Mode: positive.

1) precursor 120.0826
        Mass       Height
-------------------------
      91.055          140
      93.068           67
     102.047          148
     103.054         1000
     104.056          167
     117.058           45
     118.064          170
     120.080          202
Small ions: 103.054 C8H7+, 91.055 C7H7+. Formula: undetermined. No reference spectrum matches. It comes off at 32 s.

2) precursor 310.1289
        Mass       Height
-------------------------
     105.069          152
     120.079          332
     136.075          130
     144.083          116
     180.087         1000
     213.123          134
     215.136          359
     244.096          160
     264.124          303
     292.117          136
Best ion formula, uncertain: C15H20NO6+. Confidence 0.55. It comes off at 34 s.
Peak formulas, by exact mass: m/z 292.117 C15H18NO5+; m/z 264.124 C14H18NO4+; m/z 244.096 C14H14NO3+; m/z 180.087 C6H14NO5+; m/z 136.075 C8H10NO+; m/z 105.069 C8H9+

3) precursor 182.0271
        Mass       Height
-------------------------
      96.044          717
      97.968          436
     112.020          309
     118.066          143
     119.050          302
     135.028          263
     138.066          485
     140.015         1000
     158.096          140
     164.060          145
Mass differences fit C2H2O to 140.015. Small ions: 118.066 C8H8N+. Formula: undetermined. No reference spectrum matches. It comes off at 35 s.

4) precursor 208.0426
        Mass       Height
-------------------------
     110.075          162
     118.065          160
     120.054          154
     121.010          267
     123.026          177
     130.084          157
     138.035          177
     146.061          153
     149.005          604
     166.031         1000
C10H10NO2S+; most likely C10H9NO2S as [M+H]+. No structure assigned. Confidence 0.80. It comes off at 36 s.
Peak formulas, by exact mass: m/z 166.031 C8H8NOS+; m/z 149.005 C8H5OS+; m/z 123.026 C7H7S+; m/z 121.010 C7H5S+; m/z 118.065 C8H8N+

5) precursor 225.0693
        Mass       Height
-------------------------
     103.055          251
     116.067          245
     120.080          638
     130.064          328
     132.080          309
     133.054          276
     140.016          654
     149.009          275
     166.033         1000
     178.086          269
Best ion formula, uncertain: C10H13N2O2S+. This ion alone may not settle the call. It comes off at 36 s.

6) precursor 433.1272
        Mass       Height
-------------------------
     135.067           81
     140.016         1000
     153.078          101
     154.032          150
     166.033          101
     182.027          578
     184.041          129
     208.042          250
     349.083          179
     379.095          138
C17H25N2O9S+; most likely C17H24N2O9S as [M+H]+. No structure assigned. Confidence 0.85. It comes off at 40 s.
Structure candidates for C17H24N2O9S [M+H]+, most likely first: CC(=O)Nc1ccc(O)c(SCC(NCC(=O)C(O)C(O)C(O)CO)C(=O)O)c1 (in silico), p=0.11; other, p=0.89
Peak formulas, by exact mass: m/z 379.095 C17H19N2O6S+; m/z 349.083 C16H17N2O5S+; m/z 208.042 C10H10NO2S+; m/z 184.041 C8H10NO2S+; m/z 182.027 C8H8NO2S+; m/z 166.033 C8H8NOS+; m/z 154.032 C7H8NOS+; m/z 153.078 C8H11NO2+•; m/z 140.016 C6H6NOS+

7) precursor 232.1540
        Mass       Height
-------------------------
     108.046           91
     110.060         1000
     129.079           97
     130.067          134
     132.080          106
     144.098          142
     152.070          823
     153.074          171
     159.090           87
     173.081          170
Best ion formula, uncertain: C11H22NO4+. Confidence 0.84. It comes off at 42 s.
Peak formulas, by exact mass: m/z 173.081 C8H13O4+; m/z 152.070 C8H10NO2+; m/z 132.080 C9H10N+; m/z 110.060 C6H8NO+

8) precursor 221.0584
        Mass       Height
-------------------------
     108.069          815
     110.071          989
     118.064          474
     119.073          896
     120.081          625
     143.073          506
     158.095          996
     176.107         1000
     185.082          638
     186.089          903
C10H10ClN4+; most likely C10H9ClN4 as [M+H]+. No structure assigned. A better scan would help confirm this. Confidence 0.75. It comes off at 43 s.
Peak formulas, by exact mass: m/z 186.089 C10H10N4+•; m/z 185.082 C10H9N4+; m/z 120.081 C8H10N+; m/z 119.073 C8H9N+•; m/z 118.064 C8H8N+; m/z 110.071 C5H8N3+; m/z 108.069 C6H8N2+•

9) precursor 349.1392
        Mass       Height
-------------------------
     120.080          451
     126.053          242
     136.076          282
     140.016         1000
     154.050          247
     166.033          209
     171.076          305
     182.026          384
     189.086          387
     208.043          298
Small ions: 154.050 C7H8NO3+, 136.076 C8H10NO+, 120.080 C8H10N+. Commonly read as 136.076 (tyrosine immonium), 120.080 (phenylalanine immonium), though other structures fit. Formula: undetermined. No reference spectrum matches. It comes off at 50 s.

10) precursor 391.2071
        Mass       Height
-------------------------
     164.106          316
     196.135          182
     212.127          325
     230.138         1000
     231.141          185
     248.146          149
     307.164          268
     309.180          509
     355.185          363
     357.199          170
C17H31N2O8+; most likely C17H30N2O8 as [M+H]+. No structure assigned. Class: Carboxylic acids and derivatives. Confidence 0.88. It comes off at 52 s.
Structure candidates for C17H30N2O8 [M+H]+, most likely first: CC(C)CC(NCC(=O)C(O)C(O)C(O)CO)C(=O)N1CCCC1C(=O)O (in silico), p=0.17; CCC(C)C(NCC(=O)C(O)C(O)C(O)CO)C(=O)N1CCCC1C(=O)O (in silico), p=0.03; other, p=0.80
Peak formulas, by exact mass: m/z 355.185 C17H27N2O6+; m/z 309.180 C16H25N2O4+; m/z 307.164 C16H23N2O4+; m/z 230.138 C11H20NO4+; m/z 212.127 C11H18NO3+; m/z 164.106 C10H14NO+

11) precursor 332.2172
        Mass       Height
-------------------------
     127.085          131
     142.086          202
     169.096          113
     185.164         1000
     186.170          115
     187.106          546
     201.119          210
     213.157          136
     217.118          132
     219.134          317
Best ion formula, uncertain: C15H30N3O5+. Confidence 0.71. It comes off at 55 s.
Peak formulas, by exact mass: m/z 219.134 C9H19N2O4+; m/z 217.118 C9H17N2O4+; m/z 187.106 C8H15N2O3+; m/z 185.164 C10H21N2O+; m/z 169.096 C8H13N2O2+; m/z 142.086 C7H12NO2+

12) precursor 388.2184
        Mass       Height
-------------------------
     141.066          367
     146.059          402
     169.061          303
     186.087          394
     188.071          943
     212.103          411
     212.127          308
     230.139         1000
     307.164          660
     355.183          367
Small ions: 169.061 C7H9N2O3+, 141.066 C6H9N2O2+. Formula: undetermined. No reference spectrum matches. It comes off at 56 s.

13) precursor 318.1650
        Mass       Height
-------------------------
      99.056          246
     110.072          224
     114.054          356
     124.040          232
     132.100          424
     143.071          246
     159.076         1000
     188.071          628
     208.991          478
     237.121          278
Best ion formula, uncertain: C13H24N3O6+. A better scan would help confirm this. It comes off at 62 s.

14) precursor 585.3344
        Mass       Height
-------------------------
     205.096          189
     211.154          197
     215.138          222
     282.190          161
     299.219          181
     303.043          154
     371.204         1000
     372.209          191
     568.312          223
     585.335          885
C25H45N8O8+; most likely C25H44N8O8 as [M+H]+. No structure assigned. Class: Polypeptides. A better scan would help confirm this. Confidence 0.86. It comes off at 63 s.
Structure candidates for C25H44N8O8 [M+H]+, most likely first: CC(C)C(NC(=O)C1CCCN1C(=O)C(CC(=O)O)NC(=O)C(NC(=O)C(N)CCCNC(=N)N)C(C)C)C(=O)O (in silico), p=0.14; other, p=0.86
Peak formulas, by exact mass: m/z 585.335 C25H45N8O8+ (precursor); m/z 299.219 C13H27N6O2+; m/z 215.138 C10H19N2O3+; m/z 205.096 C11H13N2O2+

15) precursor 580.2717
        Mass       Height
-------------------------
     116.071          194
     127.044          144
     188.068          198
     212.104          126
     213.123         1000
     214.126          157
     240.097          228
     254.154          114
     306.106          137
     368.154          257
Small ions: 116.071 C5H10NO2+. Formula: undetermined. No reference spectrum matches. It comes off at 67 s.

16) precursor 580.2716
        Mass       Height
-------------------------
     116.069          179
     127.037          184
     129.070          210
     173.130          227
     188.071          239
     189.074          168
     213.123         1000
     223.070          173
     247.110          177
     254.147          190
Small ions: 129.070 C10H9+. Formula: undetermined. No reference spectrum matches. It comes off at 68 s.

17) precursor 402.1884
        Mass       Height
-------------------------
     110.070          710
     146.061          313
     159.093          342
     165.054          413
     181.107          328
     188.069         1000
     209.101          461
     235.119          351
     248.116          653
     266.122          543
Small ions: 110.070 C5H8N3+. Commonly read as 110.070 (histidine immonium), though other structures fit. Formula: undetermined. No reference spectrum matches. It comes off at 70 s.

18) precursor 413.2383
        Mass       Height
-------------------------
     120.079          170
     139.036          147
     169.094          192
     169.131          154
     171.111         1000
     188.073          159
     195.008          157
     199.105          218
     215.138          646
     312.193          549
Formula: undetermined. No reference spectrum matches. It comes off at 76 s.

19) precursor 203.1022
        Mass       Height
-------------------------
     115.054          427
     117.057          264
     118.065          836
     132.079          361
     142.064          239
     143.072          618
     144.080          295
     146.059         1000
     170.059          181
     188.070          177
Formula: undetermined. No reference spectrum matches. It comes off at 77 s.

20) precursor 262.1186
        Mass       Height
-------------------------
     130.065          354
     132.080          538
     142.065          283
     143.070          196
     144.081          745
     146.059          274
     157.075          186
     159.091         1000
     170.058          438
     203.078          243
[M+H]+ of C13H15N3O3; probably Trp-gly, NC(Cc1c[nH]c2ccccc12)C(=O)NCC(=O)O or a near isomer. Class: Carboxylic acids and derivatives. Confidence 0.84. It comes off at 78 s.
Structure candidates for C13H15N3O3 [M+H]+, most likely first: Trp-gly, NC(Cc1c[nH]c2ccccc12)C(=O)NCC(=O)O, p=0.84; other, p=0.16
Peak formulas, by exact mass: m/z 159.091 C10H11N2+; m/z 157.075 C10H9N2+; m/z 144.081 C10H10N+; m/z 143.070 C7H11O3+; m/z 142.065 C10H8N+; m/z 132.080 C9H10N+; m/z 130.065 C9H8N+

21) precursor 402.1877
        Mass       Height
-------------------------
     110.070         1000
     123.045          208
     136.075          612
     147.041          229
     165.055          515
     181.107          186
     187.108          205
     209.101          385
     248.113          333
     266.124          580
Small ions: 123.045 C7H7O2+, 110.070 C5H8N3+. Commonly read as 110.070 (histidine immonium), though other structures fit. Formula: undetermined. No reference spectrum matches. It comes off at 80 s.

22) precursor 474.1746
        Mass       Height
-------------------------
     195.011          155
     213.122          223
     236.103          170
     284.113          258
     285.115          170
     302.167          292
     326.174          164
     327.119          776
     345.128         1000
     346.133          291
Best ion formula, uncertain: C20H24N7O7+. A better scan would help confirm this. Confidence 0.66. It comes off at 81 s.
Structure candidates for C20H23N7O7 [M+H]+, most likely first: Folinic acid, Nc1nc(=O)c2c([nH]1)NCC(CNc1ccc(C(=O)NC(CCC(=O)O)C(=O)O)cc1)N2C=O, p=0.24; 10-Formyltetrahydrofolate, Nc1nc2c(c(=O)[nH]1)NC(CN(C=O)c1ccc(C(=O)NC(CCC(=O)O)C(=O)O)cc1)CN2, p=0.13; CN1C(=O)c2nc(N)nc(=O)n2CC1CNc1ccc(C(=O)NC(CCC(=O)O)C(=O)O)cc1, p=0.05; other, p=0.58
Peak formulas, by exact mass: m/z 345.128 C15H17N6O4+; m/z 326.174 C18H22N4O2+•; m/z 285.115 C6H17N6O7+; m/z 236.103 C11H14N3O3+

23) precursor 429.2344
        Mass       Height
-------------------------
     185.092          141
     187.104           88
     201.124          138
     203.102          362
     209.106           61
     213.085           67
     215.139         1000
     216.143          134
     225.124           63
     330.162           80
Best ion formula, uncertain: C19H33N4O7+. Confidence 0.67. It comes off at 82 s.
Peak formulas, by exact mass: m/z 225.124 C11H17N2O3+; m/z 215.139 C10H19N2O3+; m/z 209.106 C14H13N2+; m/z 203.102 C8H15N2O4+; m/z 185.092 C8H13N2O3+

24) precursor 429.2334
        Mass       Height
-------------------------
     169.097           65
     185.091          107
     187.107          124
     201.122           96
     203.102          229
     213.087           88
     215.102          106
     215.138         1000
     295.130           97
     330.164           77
Best ion formula, uncertain: C19H33N4O7+. Confidence 0.56. It comes off at 83 s.
Peak formulas, by exact mass: m/z 330.164 C14H24N3O6+; m/z 295.130 C14H19N2O5+; m/z 215.138 C10H19N2O3+; m/z 215.102 C9H15N2O4+; m/z 213.087 C9H13N2O4+; m/z 203.102 C8H15N2O4+; m/z 201.122 C9H17N2O3+; m/z 187.107 C8H15N2O3+; m/z 185.091 C8H13N2O3+; m/z 169.097 C8H13N2O2+

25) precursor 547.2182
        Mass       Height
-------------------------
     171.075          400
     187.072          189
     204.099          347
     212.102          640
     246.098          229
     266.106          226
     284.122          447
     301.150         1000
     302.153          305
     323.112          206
Small ions: 171.075 C7H11N2O3+. Formula: undetermined. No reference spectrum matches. It comes off at 84 s.

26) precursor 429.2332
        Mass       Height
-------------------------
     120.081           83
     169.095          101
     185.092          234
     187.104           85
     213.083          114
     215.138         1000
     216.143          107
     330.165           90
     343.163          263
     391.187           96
Best ion formula, uncertain: C19H33N4O7+. Confidence 0.57. It comes off at 90 s.
Peak formulas, by exact mass: m/z 330.165 C14H24N3O6+; m/z 215.138 C10H19N2O3+; m/z 185.092 C8H13N2O3+; m/z 120.081 C8H10N+

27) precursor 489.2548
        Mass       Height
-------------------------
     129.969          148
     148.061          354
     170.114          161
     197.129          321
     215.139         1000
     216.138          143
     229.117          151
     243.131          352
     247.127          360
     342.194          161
Formula: undetermined. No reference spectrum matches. It comes off at 93 s.

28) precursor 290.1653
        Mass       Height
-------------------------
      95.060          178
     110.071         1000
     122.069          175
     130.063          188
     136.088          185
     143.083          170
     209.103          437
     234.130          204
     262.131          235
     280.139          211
Small ions: 95.060 C5H7N2+. Formula: undetermined. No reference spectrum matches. It comes off at 98 s.

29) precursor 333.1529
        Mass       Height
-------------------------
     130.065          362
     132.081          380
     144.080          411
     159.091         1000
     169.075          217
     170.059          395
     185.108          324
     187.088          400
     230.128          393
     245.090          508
Small ions: 159.091 C10H11N2+, 144.080 C10H10N+, 132.081 C9H10N+, 130.065 C9H8N+. Commonly read as 159.091 (tryptophan immonium), 130.065 (indole methylene), though other structures fit. Formula: undetermined. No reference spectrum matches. It comes off at 100 s.

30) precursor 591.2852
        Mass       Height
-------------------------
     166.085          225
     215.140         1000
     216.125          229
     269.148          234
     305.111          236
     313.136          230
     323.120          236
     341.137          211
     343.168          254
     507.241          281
Formula: undetermined. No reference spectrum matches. It comes off at 101 s.

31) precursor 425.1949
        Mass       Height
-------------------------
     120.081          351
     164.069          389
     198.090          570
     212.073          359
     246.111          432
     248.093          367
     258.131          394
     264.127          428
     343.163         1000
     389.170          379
Small ions: 120.081 C8H10N+. Commonly read as 120.081 (phenylalanine immonium), though other structures fit. Formula: undetermined. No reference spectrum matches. It comes off at 104 s.

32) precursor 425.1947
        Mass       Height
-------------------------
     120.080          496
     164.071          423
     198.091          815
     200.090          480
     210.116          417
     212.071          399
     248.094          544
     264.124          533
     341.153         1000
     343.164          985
Small ions: 120.080 C8H10N+. Commonly read as 120.080 (phenylalanine immonium), though other structures fit. Formula: undetermined. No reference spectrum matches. It comes off at 106 s.

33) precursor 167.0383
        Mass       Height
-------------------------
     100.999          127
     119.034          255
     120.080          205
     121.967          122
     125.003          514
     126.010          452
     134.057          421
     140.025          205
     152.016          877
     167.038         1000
Ion formula C6H7N4S+; adduct and structure open. It comes off at 108 s.

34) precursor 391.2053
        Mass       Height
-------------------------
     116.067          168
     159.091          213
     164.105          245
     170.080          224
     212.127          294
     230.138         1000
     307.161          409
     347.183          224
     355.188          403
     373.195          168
C17H31N2O8+; most likely C17H30N2O8 as [M+H]+. No structure assigned. Class: Carboxylic acids and derivatives. A better scan would help confirm this. Confidence 0.78. It comes off at 112 s.
Structure candidates for C17H30N2O8 [M+H]+, most likely first: CC(C)CC(NCC(=O)C(O)C(O)C(O)CO)C(=O)N1CCCC1C(=O)O (in silico), p=0.14; other, p=0.86
Peak formulas, by exact mass: m/z 373.195 C17H29N2O7+; m/z 355.188 C17H27N2O6+; m/z 230.138 C11H20NO4+; m/z 212.127 C11H18NO3+; m/z 170.080 C8H12NO3+; m/z 159.091 C10H11N2+

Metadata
Organisms in the study include: Homo sapiens, Rattus norvegicus
Acquired on: maXis
Preparation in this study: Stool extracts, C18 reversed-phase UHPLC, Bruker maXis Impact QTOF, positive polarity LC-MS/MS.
Material: stool
Method: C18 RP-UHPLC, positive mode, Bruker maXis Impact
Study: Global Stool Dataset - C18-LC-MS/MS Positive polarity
Keywords: Stool
Accession: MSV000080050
